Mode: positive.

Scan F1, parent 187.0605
mass_to_charge=53.0390, ab=64, ion=C4H5+
mass_to_charge=57.0702, ab=158, ion=C4H9+
mass_to_charge=69.0336, ab=288, ion=C4H5O+
mass_to_charge=81.0336, ab=455, ion=C5H5O+
mass_to_charge=81.0699, ab=55, ion=C6H9+
mass_to_charge=85.0284, ab=188, ion=C4H5O2+
mass_to_charge=90.9477, ab=61
mass_to_charge=97.0285, ab=130, ion=C5H5O2+
mass_to_charge=99.0442, ab=90, ion=C5H7O2+
mass_to_charge=102.0550, ab=131
mass_to_charge=102.0914, ab=154
mass_to_charge=109.0285, ab=321, ion=C6H5O2+
mass_to_charge=109.1012, ab=84
mass_to_charge=113.9637, ab=71
mass_to_charge=123.0805, ab=99
mass_to_charge=123.9453, ab=59
mass_to_charge=127.0390, ab=999, ion=C6H7O3+
mass_to_charge=139.0728, ab=110
mass_to_charge=163.9767, ab=72
mass_to_charge=164.9846, ab=52
mass_to_charge=169.0612, ab=55
mass_to_charge=187.0598, ab=216, ion=precursor
Assignment: Best ion formula, uncertain: C8H11O5+. Confidence 0.76. Elutes at 19 s.

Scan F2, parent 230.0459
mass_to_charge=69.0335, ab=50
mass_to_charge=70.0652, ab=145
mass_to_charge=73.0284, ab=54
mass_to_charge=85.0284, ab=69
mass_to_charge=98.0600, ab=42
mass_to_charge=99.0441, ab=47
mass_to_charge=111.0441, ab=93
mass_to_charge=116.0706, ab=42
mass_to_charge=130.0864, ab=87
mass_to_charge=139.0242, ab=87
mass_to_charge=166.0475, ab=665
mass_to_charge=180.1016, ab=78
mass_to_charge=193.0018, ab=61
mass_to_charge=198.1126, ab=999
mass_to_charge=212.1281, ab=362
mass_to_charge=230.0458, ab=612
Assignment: C7H13NNaO4S+; most likely C7H13NO4S as [M+Na]+. No structure assigned. Elutes at 19 s.

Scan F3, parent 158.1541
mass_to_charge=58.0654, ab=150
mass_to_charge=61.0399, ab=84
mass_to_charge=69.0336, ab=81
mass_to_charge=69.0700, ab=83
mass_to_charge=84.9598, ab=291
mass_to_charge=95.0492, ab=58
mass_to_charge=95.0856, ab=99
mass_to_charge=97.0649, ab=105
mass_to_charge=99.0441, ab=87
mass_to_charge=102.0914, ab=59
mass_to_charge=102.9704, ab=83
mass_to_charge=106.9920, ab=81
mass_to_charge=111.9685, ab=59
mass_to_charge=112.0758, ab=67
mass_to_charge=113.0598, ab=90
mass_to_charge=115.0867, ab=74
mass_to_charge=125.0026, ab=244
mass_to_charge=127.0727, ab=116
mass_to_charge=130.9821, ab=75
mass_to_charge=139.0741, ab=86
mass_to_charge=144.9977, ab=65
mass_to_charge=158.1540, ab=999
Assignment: Best ion formula, uncertain: C9H20NO+. Elutes at 20 s.

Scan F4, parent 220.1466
mass_to_charge=57.0702, ab=26, ion=C4H9+
mass_to_charge=69.0338, ab=26, ion=C4H5O+
mass_to_charge=80.0262, ab=196, ion=C2H7ClN+
mass_to_charge=85.0648, ab=42, ion=C5H9O+
mass_to_charge=86.0964, ab=32, ion=C5H12N+
mass_to_charge=118.0860, ab=27
mass_to_charge=120.0575, ab=590, ion=C5H11ClN+
mass_to_charge=123.1169, ab=57, ion=C9H15+
mass_to_charge=164.0838, ab=39, ion=C7H15ClNO+
mass_to_charge=193.0022, ab=24
mass_to_charge=220.1465, ab=999, ion=precursor
Assignment: C11H23ClNO+; most likely C11H22ClNO as [M+H]+. No structure assigned. Confidence 0.82. Elutes at 20 s.
Structure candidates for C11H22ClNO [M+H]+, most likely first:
  CC1(C)CC(O)CC(C)(C)N1CCCl (in silico), p=0.17
  not listed, p=0.83

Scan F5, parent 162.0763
mass_to_charge=70.0652, ab=172, ion=C4H8N+
mass_to_charge=72.0445, ab=133, ion=C3H6NO+
mass_to_charge=74.0601, ab=72, ion=C3H8NO+
mass_to_charge=84.9597, ab=189
mass_to_charge=90.0550, ab=130, ion=C3H8NO2+
mass_to_charge=102.0550, ab=492, ion=C4H8NO2+
mass_to_charge=102.9703, ab=55
mass_to_charge=105.0335, ab=143
mass_to_charge=105.0699, ab=66
mass_to_charge=117.0547, ab=50, ion=C5H9O3+
mass_to_charge=117.0698, ab=81
mass_to_charge=120.0655, ab=56, ion=C4H10NO3+
mass_to_charge=126.0550, ab=150, ion=C6H8NO2+
mass_to_charge=128.9508, ab=62
mass_to_charge=131.0493, ab=60
mass_to_charge=135.0806, ab=57
mass_to_charge=139.0183, ab=69
mass_to_charge=140.0301, ab=58
mass_to_charge=144.0656, ab=999, ion=C6H10NO3+
mass_to_charge=145.0660, ab=86
mass_to_charge=146.9613, ab=67
mass_to_charge=162.0762, ab=67, ion=precursor
Assignment: C6H12NO4+; most likely C6H11NO4 as [M+H]+. No structure assigned. Confidence 0.90. Elutes at 21 s.

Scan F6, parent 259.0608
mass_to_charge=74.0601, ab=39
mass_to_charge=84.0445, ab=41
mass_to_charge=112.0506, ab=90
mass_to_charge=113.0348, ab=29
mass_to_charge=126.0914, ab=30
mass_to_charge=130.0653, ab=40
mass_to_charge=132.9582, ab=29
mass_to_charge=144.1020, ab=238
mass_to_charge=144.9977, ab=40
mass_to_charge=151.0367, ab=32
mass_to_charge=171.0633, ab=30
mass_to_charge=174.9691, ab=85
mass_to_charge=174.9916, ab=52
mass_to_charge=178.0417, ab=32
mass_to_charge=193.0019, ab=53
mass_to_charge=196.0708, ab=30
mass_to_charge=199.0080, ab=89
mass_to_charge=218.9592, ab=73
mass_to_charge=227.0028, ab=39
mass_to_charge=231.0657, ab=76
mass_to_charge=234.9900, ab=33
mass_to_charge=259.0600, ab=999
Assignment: The ion is C14H11O5+. A better scan would help confirm this. Elutes at 22 s.

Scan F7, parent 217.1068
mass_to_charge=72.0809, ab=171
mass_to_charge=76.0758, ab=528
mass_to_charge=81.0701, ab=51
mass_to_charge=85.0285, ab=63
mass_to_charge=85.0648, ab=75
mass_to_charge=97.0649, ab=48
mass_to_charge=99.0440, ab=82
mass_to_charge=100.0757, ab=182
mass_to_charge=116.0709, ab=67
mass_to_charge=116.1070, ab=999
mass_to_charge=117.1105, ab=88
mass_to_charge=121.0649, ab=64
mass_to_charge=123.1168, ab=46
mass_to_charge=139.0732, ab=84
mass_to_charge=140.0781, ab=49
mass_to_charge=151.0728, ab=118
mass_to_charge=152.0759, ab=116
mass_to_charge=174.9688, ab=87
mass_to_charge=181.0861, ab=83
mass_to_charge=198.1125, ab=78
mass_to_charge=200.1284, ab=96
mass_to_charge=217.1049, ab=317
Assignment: The ion is C10H17O5+. A better scan would help confirm this. Elutes at 22 s.

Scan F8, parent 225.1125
mass_to_charge=55.0545, ab=434, ion=C4H7+
mass_to_charge=69.0336, ab=445, ion=C4H5O+
mass_to_charge=69.0699, ab=403, ion=C5H9+
mass_to_charge=71.0492, ab=377, ion=C4H7O+
mass_to_charge=81.0699, ab=579, ion=C6H9+
mass_to_charge=83.0491, ab=600, ion=C5H7O+
mass_to_charge=85.0284, ab=502, ion=C4H5O2+
mass_to_charge=93.0701, ab=562, ion=C7H9+
mass_to_charge=95.0858, ab=470, ion=C7H11+
mass_to_charge=99.0442, ab=391, ion=C5H7O2+
mass_to_charge=101.0598, ab=708, ion=C5H9O2+
mass_to_charge=109.1015, ab=437, ion=C8H13+
mass_to_charge=123.0441, ab=719, ion=C7H7O2+
mass_to_charge=125.0709, ab=577
mass_to_charge=133.0648, ab=395, ion=C9H9O+
mass_to_charge=135.0441, ab=999, ion=C8H7O2+
mass_to_charge=165.0547, ab=602, ion=C9H9O3+
mass_to_charge=165.0907, ab=503, ion=C10H13O2+
mass_to_charge=192.0881, ab=869
mass_to_charge=207.0646, ab=375
mass_to_charge=207.0996, ab=406
mass_to_charge=207.1373, ab=443
Assignment: C12H17O4+; most likely C12H16O4 as [M+H]+. No structure assigned. Confidence 0.86. Elutes at 23 s.

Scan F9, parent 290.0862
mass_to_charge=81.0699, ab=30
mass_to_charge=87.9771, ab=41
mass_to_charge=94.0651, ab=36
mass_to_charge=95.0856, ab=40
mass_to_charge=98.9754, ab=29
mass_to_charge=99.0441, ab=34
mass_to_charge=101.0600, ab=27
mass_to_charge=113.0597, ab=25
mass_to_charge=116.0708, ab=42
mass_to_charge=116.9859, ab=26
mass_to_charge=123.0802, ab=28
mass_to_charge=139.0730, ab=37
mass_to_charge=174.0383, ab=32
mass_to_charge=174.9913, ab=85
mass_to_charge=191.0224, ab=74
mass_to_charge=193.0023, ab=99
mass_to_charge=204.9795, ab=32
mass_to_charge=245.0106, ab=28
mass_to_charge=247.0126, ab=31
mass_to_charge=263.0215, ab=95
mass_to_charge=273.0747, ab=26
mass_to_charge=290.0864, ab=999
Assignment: The ion is C10H13N5NaO4+. A better scan would help confirm this. Elutes at 23 s.

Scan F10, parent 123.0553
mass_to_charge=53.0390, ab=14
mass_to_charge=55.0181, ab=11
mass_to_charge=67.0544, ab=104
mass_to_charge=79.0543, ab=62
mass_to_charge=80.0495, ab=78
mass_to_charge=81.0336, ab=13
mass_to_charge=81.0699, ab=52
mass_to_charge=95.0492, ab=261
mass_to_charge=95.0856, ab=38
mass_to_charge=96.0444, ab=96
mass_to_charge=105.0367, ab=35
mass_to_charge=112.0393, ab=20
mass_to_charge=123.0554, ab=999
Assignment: The ion is C6H7N2O+. Elutes at 24 s.

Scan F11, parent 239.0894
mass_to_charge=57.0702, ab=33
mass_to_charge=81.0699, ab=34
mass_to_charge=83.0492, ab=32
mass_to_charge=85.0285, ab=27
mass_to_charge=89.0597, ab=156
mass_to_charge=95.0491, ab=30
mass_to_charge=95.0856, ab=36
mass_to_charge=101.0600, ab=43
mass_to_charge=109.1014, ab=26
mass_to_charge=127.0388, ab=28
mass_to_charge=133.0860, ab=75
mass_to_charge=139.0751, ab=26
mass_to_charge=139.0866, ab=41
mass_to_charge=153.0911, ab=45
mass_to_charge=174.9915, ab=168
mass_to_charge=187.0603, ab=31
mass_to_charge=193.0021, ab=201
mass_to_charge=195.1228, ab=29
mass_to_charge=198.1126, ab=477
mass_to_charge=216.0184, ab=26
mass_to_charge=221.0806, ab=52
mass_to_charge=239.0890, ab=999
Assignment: The ion is C10H16NaO5+. Another ion of the same compound would help confirm this. Elutes at 24 s.

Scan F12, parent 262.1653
mass_to_charge=57.0338, ab=253, ion=C3H5O+
mass_to_charge=57.0702, ab=217, ion=C4H9+
mass_to_charge=67.0544, ab=233, ion=C5H7+
mass_to_charge=81.0699, ab=340, ion=C6H9+
mass_to_charge=86.0965, ab=999, ion=C5H12N+
mass_to_charge=95.0491, ab=169, ion=C6H7O+
mass_to_charge=95.0855, ab=212, ion=C7H11+
mass_to_charge=116.1070, ab=145, ion=C6H14NO+
mass_to_charge=123.1167, ab=196, ion=C9H15+
mass_to_charge=139.0389, ab=210, ion=C7H7O3+
mass_to_charge=147.1165, ab=148, ion=C11H15+
mass_to_charge=148.0608, ab=230, ion=C5H10NO4+
mass_to_charge=151.0746, ab=150, ion=C9H11O2+
mass_to_charge=161.1325, ab=154
mass_to_charge=181.0855, ab=247, ion=C10H13O3+
mass_to_charge=199.0405, ab=439
mass_to_charge=216.0170, ab=221
mass_to_charge=221.9823, ab=187
mass_to_charge=238.9297, ab=151
mass_to_charge=244.1185, ab=167
mass_to_charge=245.0818, ab=210
mass_to_charge=245.2258, ab=150
Assignment: Best ion formula, uncertain: C12H24NO5+. Confidence 0.58. Elutes at 25 s.

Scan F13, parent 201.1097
mass_to_charge=102.0914, ab=82
mass_to_charge=139.0727, ab=999
mass_to_charge=151.0727, ab=294
mass_to_charge=183.0997, ab=51, ion=C6H11N6O+
mass_to_charge=201.1095, ab=94, ion=precursor
Assignment: C6H13N6O2+; most likely C6H12N6O2 as [M+H]+. No structure assigned. Confidence 0.82. Elutes at 25 s.
Structure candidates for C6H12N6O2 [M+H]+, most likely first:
  COCNc1nc(N)nc(NCO)n1, p=0.24
  not listed, p=0.76

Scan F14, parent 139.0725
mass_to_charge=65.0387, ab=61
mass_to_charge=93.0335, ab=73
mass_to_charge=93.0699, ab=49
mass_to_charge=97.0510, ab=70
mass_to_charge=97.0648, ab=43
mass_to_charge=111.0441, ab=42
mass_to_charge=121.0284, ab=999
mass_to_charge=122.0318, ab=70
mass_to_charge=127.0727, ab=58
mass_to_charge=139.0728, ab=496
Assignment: Low-mass fragments fit 97.0510 C3H5N4+, 93.0335 C6H5O+, 65.0387 C5H5+. Elutes at 27 s.

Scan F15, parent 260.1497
mass_to_charge=57.0338, ab=82, ion=C3H5O+
mass_to_charge=74.0601, ab=112, ion=C3H8NO+
mass_to_charge=86.0964, ab=150, ion=C5H12N+
mass_to_charge=95.0491, ab=43, ion=C6H7O+
mass_to_charge=99.0440, ab=65, ion=C5H7O2+
mass_to_charge=101.0598, ab=90, ion=C5H9O2+
mass_to_charge=113.0345, ab=106
mass_to_charge=113.0598, ab=113, ion=C6H9O2+
mass_to_charge=116.1070, ab=85, ion=C6H14NO+
mass_to_charge=123.0442, ab=55, ion=C7H7O2+
mass_to_charge=126.0914, ab=190, ion=C7H12NO+
mass_to_charge=127.0503, ab=103
mass_to_charge=144.1019, ab=999, ion=C7H14NO2+
mass_to_charge=145.1056, ab=73
mass_to_charge=177.0908, ab=119, ion=C11H13O2+
mass_to_charge=179.0702, ab=114, ion=C10H11O3+
mass_to_charge=197.0113, ab=74
mass_to_charge=197.0792, ab=52
mass_to_charge=205.0858, ab=115
mass_to_charge=217.0858, ab=65
mass_to_charge=219.0634, ab=46
mass_to_charge=260.1493, ab=602, ion=precursor
Assignment: Best ion formula, uncertain: C12H22NO5+. Confidence 0.60. Elutes at 27 s.

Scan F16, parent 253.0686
mass_to_charge=57.0338, ab=21, ion=C3H5O+
mass_to_charge=81.0700, ab=21, ion=C6H9+
mass_to_charge=95.0856, ab=26, ion=C7H11+
mass_to_charge=97.0260, ab=56, ion=C3H6NaO2+
mass_to_charge=117.0545, ab=20, ion=C5H9O3+
mass_to_charge=120.0809, ab=26
mass_to_charge=136.0619, ab=496
mass_to_charge=137.0211, ab=58, ion=C5H6NaO3+
mass_to_charge=137.0668, ab=35
mass_to_charge=139.0367, ab=493, ion=C5H8NaO3+
mass_to_charge=161.0208, ab=32, ion=C7H6NaO3+
mass_to_charge=161.0547, ab=68
mass_to_charge=191.0655, ab=58
mass_to_charge=205.0810, ab=24
mass_to_charge=235.0577, ab=126, ion=C10H12NaO5+
mass_to_charge=253.0683, ab=999, ion=precursor
Assignment: C10H14NaO6+; most likely C10H14O6 as [M+Na]+. No structure assigned. Confidence 0.95. Elutes at 28 s.

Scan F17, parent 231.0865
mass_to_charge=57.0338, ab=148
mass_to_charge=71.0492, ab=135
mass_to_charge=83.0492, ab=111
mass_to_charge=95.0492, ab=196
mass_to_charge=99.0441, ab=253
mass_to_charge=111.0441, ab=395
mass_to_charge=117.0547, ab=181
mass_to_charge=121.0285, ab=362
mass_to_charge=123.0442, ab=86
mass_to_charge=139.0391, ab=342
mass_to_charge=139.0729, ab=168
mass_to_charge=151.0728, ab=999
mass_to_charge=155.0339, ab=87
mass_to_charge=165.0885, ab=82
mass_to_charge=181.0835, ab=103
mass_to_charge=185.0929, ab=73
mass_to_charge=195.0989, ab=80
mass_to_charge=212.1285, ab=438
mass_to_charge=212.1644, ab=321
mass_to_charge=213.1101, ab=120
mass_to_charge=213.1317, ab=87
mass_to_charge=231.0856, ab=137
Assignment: Best ion formula, uncertain: C10H15O6+. Elutes at 28 s.

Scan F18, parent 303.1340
mass_to_charge=57.0339, ab=16, ion=C3H5O+
mass_to_charge=86.0601, ab=18, ion=C4H8NO+
mass_to_charge=98.0601, ab=18, ion=C5H8NO+
mass_to_charge=102.0915, ab=33, ion=C5H12NO+
mass_to_charge=108.0682, ab=23
mass_to_charge=109.0761, ab=38, ion=C6H9N2+
mass_to_charge=113.0597, ab=273, ion=C6H9O2+
mass_to_charge=121.0285, ab=27, ion=C7H5O2+
mass_to_charge=133.0761, ab=21, ion=C8H9N2+
mass_to_charge=168.1018, ab=23, ion=C9H14NO2+
mass_to_charge=177.0546, ab=19, ion=C10H9O3+
mass_to_charge=186.1127, ab=33
mass_to_charge=188.0918, ab=37, ion=C8H14NO4+
mass_to_charge=202.1075, ab=25
mass_to_charge=217.0976, ab=19, ion=C12H13N2O2+
mass_to_charge=227.0817, ab=34, ion=C13H11N2O2+
mass_to_charge=229.0974, ab=40, ion=C13H13N2O2+
mass_to_charge=239.0892, ab=119
mass_to_charge=245.0922, ab=72, ion=C13H13N2O3+
mass_to_charge=267.1128, ab=19, ion=C16H15N2O2+
mass_to_charge=285.1232, ab=22, ion=C16H17N2O3+
mass_to_charge=303.1337, ab=999, ion=precursor
Assignment: C16H19N2O4+; most likely C16H18N2O4 as [M+H]+. No structure assigned. Confidence 0.79. Elutes at 30 s.

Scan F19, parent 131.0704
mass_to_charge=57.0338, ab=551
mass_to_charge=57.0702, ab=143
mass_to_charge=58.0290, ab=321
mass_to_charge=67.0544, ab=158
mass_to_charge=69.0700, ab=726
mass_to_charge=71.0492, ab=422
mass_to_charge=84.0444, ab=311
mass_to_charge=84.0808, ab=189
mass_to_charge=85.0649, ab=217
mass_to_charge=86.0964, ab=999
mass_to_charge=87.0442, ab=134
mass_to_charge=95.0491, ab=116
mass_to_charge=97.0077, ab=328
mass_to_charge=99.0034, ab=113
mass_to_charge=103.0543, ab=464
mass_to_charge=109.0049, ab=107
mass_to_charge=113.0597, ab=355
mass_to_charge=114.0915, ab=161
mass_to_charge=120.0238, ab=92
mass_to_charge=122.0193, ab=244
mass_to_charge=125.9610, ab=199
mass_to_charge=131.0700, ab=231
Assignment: Mass differences fit H2O to 113.0597, CH2O2 to 85.0649, C2H4O2 to 71.0492, CH2O2 + H2O to 67.0544. Low-mass fragments fit 113.0597 C6H9O2+, 87.0442 C4H7O2+, 85.0649 C5H9O+, 84.0444 C4H6NO+, 71.0492 C4H7O+, 69.0700 C5H9+, 67.0544 C5H7+, 58.0290 C2H4NO+, 57.0702 C4H9+, 57.0338 C3H5O+. Often a marker: 84.0444 (glutamate or glutamine fragment); isomers are possible. Elutes at 31 s.

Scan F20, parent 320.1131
mass_to_charge=55.0546, ab=143, ion=C4H7+
mass_to_charge=57.0338, ab=154, ion=C3H5O+
mass_to_charge=71.0492, ab=96, ion=C4H7O+
mass_to_charge=83.0491, ab=197, ion=C5H7O+
mass_to_charge=95.0491, ab=69, ion=C6H7O+
mass_to_charge=97.0285, ab=63, ion=C5H5O2+
mass_to_charge=97.0648, ab=54, ion=C6H9O+
mass_to_charge=99.0441, ab=443, ion=C5H7O2+
mass_to_charge=101.0598, ab=785, ion=C5H9O2+
mass_to_charge=109.0284, ab=54, ion=C6H5O2+
mass_to_charge=121.0285, ab=59, ion=C7H5O2+
mass_to_charge=123.0553, ab=187
mass_to_charge=124.0394, ab=407, ion=C6H6NO2+
mass_to_charge=137.0600, ab=38, ion=C8H9O2+
mass_to_charge=139.0728, ab=145
mass_to_charge=151.0729, ab=351
mass_to_charge=153.0883, ab=69
mass_to_charge=169.0859, ab=65, ion=C9H13O3+
mass_to_charge=179.0703, ab=65, ion=C10H11O3+
mass_to_charge=183.0990, ab=228
mass_to_charge=207.1110, ab=42
mass_to_charge=320.1118, ab=999, ion=precursor
Assignment: The ion is C16H18NO6+. A better scan would help confirm this. Confidence 0.96. Elutes at 31 s.

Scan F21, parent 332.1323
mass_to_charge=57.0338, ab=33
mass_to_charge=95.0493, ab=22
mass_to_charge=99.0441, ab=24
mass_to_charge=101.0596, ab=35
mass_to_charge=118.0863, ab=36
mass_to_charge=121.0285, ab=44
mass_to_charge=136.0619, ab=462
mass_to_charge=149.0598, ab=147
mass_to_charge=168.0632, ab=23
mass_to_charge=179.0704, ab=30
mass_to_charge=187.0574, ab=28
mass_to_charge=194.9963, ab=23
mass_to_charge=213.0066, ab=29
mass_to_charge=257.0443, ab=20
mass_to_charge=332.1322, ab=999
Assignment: Low-mass fragments fit 136.0619 C5H6N5+, 118.0863 C5H12NO2+, 101.0596 C5H9O2+, 99.0441 C5H7O2+, 57.0338 C3H5O+. Often a marker: 136.0619 (protonated adenine); isomers are possible. Elutes at 32 s.

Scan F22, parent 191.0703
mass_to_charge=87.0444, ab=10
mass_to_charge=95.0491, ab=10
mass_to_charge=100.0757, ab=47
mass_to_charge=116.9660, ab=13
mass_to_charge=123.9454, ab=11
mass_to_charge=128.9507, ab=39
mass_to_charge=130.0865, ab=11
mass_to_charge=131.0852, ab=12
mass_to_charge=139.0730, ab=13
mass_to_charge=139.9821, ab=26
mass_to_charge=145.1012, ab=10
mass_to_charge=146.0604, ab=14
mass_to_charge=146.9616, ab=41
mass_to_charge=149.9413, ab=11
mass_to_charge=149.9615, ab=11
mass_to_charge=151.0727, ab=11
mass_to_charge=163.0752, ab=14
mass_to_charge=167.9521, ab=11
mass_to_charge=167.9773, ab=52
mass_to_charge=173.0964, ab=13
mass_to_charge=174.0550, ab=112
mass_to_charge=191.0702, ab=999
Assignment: Best ion formula, uncertain: C11H11O3+. Elutes at 32 s.

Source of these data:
Species: Alternaria
Mass spectrometer: Q Exactive
Study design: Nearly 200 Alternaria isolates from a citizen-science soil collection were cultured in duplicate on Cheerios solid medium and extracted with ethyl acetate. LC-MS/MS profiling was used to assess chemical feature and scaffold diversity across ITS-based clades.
Time: 3 weeks
Extract: ethyl acetate
Method: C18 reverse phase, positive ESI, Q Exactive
Material: fungal culture extract
Project: Chemical and Genetic Fungal Diversity
MassIVE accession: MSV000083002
